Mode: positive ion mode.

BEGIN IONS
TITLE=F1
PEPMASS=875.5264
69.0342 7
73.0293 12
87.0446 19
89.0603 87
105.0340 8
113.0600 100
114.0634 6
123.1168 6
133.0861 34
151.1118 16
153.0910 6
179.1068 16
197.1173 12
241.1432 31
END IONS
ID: Small ions: 89.0603 C4H9O2+, 87.0446 C4H7O2+, 73.0293 C3H5O2+. Commonly read as 89.0603 (polyethylene glycol unit), though other structures fit. No formula scored well. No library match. Retention time: 601 s.

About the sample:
Source: Theonella swinhoei
Instrument: Q Exactive
Strain: yellow chemotype
Dataset: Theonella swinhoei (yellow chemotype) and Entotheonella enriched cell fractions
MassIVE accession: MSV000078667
